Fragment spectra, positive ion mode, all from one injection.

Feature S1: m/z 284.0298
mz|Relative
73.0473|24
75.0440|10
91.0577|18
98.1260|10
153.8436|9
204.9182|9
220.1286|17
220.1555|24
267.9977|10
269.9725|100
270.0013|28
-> Likely inorganic or metal-containing ion. This scan alone may not settle the call. RT = 957 s

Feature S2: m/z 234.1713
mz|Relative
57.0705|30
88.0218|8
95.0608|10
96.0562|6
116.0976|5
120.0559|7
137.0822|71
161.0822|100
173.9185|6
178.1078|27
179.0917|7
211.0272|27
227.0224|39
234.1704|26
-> Ion C12H20N5+, likely [M+H]+ of C12H19N5; structure open. RT = 959 s.
Assigned peaks: 57.0705 C4H9+; 95.0608 C5H7N2+; 96.0562 C4H6N3+; 120.0559 C6H6N3+; 137.0822 C6H9N4+ (C6H11N lost); 161.0822 C8H9N4+ (C4H11N lost); 234.1704 precursor

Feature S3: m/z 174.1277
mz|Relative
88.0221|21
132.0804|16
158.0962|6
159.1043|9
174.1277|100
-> Ion C12H16N+, likely [M+H]+ of C12H15N; structure open. RT = 960 s.
Assigned peaks: 132.0804 C9H10N+ (C3H6 lost); 158.0962 C11H12N+ (CH4 lost); 159.1043 C11H13N+•; 174.1277 precursor
Structure candidates for C12H15N [M+H]+, most likely first: 2,2,4-Trimethyl-1,2-dihydroquinoline, CC1=CC(C)(C)Nc2ccccc21 0.31; N,N-dimethyl-5,8-dihydronaphthalen-1-amine, CN(C)c1cccc2c1CC=CC2 0.09; 4-propan-2-yl-7,8-dihydroquinoline, CC(C)c1ccnc2c1C=CCC2 0.03; none of these 0.57

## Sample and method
Source given for the study: environmental samples
MS platform: Q Exactive
Setting: CTD cast seawater
Material: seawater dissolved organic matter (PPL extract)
Method: LC-MS/MS positive mode, Q Exactive
Dataset: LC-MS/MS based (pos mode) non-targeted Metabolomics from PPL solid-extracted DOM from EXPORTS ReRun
Tags: dom, EXPORTS, Marine Metabolomics
Accession: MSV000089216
